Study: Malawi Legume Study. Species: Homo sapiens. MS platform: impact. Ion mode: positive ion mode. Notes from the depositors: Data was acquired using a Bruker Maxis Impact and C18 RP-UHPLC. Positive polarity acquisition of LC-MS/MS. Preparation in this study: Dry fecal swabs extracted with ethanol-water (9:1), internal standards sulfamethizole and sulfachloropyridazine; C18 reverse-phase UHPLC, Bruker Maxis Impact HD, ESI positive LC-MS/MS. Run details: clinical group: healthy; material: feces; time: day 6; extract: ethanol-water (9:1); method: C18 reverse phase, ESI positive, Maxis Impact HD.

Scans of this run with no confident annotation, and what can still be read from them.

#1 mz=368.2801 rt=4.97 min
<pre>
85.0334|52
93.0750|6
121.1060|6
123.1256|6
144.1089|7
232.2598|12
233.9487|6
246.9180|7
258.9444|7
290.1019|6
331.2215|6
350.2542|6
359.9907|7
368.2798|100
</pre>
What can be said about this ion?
Tentative composition C21H38NO4+. A better scan would help confirm this.

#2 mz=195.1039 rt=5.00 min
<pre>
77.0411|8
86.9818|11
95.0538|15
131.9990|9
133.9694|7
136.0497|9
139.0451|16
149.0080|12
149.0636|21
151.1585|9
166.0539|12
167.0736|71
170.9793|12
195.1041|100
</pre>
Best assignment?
Mass differences fit C2H4 to 167.0736.

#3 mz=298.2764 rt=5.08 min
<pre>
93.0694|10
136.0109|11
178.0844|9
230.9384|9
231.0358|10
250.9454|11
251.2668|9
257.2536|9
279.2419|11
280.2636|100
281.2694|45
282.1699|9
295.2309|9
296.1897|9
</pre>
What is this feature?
Tentative composition C18H36NO2+.
Fragment ions: 93.0694 C7H9+; 280.2636 C18H34NO+ (H2O lost)

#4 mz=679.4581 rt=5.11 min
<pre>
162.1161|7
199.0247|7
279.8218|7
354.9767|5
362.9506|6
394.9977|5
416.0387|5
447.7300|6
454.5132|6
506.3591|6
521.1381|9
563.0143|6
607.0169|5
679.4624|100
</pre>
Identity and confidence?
Tentative composition C33H68NaO12+. This ion alone may not settle the call.

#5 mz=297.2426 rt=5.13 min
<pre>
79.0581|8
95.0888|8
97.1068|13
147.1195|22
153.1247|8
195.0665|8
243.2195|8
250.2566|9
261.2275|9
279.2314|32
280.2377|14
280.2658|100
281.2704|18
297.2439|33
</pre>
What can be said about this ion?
Tentative composition C18H33O3+. Much of the strong signal is not assigned to this ion.

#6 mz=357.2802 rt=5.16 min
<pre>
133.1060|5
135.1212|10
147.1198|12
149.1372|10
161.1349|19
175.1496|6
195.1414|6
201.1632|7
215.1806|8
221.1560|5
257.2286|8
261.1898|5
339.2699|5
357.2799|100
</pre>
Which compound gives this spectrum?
Ion formula C24H37O2+; adduct and structure open.

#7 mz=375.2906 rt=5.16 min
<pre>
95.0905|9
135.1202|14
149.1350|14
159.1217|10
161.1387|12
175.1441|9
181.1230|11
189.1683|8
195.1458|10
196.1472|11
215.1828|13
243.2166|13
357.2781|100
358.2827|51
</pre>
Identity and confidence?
Ion formula C24H39O3+; adduct and structure open. Much of the strong signal is not assigned to this ion.

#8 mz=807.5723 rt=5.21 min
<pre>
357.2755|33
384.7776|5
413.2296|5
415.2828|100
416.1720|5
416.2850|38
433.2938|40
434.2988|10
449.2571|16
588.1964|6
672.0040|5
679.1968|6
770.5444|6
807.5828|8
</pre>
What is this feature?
Tentative composition C48H80NaO8+.
Fragment ions: 357.2755 C22H38NaO2+; 449.2571 C25H37O7+; 807.5828 C48H80NaO8+ (precursor)

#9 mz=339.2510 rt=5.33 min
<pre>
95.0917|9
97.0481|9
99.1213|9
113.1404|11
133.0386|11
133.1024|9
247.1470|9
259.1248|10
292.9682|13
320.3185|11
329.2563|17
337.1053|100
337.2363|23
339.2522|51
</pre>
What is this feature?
Tentative composition C18H36NaO4+. A better scan would help confirm this. Much of the strong signal is not assigned to this ion.

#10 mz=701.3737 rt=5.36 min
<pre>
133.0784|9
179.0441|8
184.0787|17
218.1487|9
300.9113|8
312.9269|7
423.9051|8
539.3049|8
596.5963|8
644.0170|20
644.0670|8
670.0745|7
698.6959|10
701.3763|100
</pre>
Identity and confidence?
Tentative composition C33H58NaO14+. A better scan would help confirm this.

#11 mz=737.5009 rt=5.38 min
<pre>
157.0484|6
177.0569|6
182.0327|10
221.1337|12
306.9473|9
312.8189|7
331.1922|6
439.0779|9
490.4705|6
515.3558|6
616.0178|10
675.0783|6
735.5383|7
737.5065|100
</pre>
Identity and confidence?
Ion formula C36H74NaO13+; adduct and structure open. This ion alone may not settle the call.

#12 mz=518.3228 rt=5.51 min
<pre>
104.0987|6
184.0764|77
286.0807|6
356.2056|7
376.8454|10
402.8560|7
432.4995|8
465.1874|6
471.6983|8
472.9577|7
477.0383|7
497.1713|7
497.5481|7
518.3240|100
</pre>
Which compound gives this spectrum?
Tentatively the lipid LPC 18:3 (C26H48NO7P, [M+H]+).
Fragment ions: 184.0764 C12H10NO+; 518.3240 C26H49NO7P+ (precursor)

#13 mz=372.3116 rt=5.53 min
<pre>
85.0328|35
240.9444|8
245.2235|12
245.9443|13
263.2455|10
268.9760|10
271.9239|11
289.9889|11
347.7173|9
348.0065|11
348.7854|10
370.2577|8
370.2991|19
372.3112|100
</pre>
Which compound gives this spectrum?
Ion formula C21H42NO4+; adduct and structure open. A better scan would help confirm this.

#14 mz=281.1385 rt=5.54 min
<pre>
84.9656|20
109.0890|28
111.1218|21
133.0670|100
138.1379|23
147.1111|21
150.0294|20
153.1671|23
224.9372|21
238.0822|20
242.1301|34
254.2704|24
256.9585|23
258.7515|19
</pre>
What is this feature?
Tentative composition C15H21O5+. A better scan would help confirm this. Much of the strong signal is not assigned to this ion.

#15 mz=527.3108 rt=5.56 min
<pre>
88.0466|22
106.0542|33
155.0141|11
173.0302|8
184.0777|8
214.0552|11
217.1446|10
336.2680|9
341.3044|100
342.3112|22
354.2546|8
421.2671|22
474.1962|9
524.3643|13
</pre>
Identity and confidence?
Tentative composition C26H49NaO7P+. This ion alone may not settle the call.
Fragment ions: 217.1446 C11H21O4+; 341.3044 C21H41O3+ (C5H8NaO4P lost); 421.2671 C19H43NaO6P+ (C7H6O lost)

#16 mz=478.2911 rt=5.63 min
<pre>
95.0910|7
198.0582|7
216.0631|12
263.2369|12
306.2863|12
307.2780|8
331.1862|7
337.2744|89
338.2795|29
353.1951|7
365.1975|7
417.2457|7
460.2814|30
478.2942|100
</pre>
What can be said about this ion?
Tentative composition C23H45NO7P+. Class: Glycerophospholipids.
Fragment ions: 216.0631 C5H15NO6P+; 263.2369 C18H31O+; 331.1862 C13H32O7P+ (C10H13N lost); 337.2744 C21H37O3+ (C2H8NO4P lost); 460.2814 C23H43NO6P+ (H2O lost); 478.2942 C23H45NO7P+ (precursor)

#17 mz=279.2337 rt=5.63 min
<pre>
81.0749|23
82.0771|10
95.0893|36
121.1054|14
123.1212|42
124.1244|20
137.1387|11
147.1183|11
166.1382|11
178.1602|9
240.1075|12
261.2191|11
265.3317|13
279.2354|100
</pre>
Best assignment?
Unknown.

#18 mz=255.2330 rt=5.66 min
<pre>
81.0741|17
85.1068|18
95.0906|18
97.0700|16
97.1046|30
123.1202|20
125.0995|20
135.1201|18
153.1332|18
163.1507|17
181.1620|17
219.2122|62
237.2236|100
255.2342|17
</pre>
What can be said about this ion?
Ion formula C16H31O2+; adduct and structure open. Much of the strong signal is not assigned to this ion.

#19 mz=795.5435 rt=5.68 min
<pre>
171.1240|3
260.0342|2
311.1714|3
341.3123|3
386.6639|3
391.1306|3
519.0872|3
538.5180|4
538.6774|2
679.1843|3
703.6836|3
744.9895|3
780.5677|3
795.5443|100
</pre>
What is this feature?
Tentative composition C39H80NaO14+. This ion alone may not settle the call.

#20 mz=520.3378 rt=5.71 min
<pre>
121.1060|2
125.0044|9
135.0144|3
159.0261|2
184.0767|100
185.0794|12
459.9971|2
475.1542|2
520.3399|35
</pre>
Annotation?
Tentatively the lipid LPC 18:2 (C26H50NO7P, [M+H]+). A better scan would help confirm this.
Fragment ions: 184.0767 C12H10NO+; 520.3399 C26H51NO7P+ (precursor)

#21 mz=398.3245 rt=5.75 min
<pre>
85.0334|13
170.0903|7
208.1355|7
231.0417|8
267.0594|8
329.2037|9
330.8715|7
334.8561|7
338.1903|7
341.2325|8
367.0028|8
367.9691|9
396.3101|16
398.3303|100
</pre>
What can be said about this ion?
Tentative composition C23H44NO4+. A better scan would help confirm this.

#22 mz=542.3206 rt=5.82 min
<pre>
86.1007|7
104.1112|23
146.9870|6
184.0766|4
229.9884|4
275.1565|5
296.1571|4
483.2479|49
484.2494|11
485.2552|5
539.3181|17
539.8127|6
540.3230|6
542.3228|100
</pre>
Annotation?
Tentatively the lipid LPC 18:2 (C26H50NO7P, [M+Na]+).

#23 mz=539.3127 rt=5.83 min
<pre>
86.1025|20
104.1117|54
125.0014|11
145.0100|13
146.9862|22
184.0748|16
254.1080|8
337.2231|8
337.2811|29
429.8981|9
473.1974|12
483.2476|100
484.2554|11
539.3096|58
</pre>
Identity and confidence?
Mass differences fit C4H8 to 483.2476.

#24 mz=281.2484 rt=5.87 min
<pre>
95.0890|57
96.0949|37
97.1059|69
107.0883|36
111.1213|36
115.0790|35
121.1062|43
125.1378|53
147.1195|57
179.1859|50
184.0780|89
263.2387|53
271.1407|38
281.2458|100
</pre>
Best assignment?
Ion formula C18H33O2+; adduct and structure open. Much of the strong signal is not assigned to this ion.

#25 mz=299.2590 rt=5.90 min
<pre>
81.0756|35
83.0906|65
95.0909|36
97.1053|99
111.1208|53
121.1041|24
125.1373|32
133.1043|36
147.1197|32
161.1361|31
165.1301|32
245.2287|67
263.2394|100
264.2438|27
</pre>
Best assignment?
Ion formula C18H35O3+; adduct and structure open. A better scan would help confirm this. Much of the strong signal is not assigned to this ion.

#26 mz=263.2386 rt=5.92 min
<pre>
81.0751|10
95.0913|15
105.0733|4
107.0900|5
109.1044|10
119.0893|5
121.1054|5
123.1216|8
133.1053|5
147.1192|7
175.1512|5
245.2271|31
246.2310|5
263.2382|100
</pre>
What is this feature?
Tentative composition C18H31O+. A better scan would help confirm this.

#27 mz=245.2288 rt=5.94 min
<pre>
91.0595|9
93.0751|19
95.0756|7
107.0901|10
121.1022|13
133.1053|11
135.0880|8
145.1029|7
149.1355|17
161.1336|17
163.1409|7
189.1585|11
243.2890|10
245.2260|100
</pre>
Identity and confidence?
Tentative composition C18H29+. A better scan would help confirm this.

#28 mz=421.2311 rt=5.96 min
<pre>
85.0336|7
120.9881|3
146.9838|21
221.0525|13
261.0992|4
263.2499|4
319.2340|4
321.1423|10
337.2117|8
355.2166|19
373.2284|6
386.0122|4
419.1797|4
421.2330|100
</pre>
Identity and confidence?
[M+Na]+ of C18H39O7P; best candidate, uncertain: Tri(butoxyethyl)phosphate, CCCCOCCOP(=O)(OCCOCCCC)OCCOCCCC.

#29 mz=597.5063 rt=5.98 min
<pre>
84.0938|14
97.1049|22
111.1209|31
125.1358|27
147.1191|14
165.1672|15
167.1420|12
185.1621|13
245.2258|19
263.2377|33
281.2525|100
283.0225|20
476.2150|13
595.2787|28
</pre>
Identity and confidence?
Ion formula C36H69O6+; adduct and structure open. A better scan would help confirm this. Much of the strong signal is not assigned to this ion.
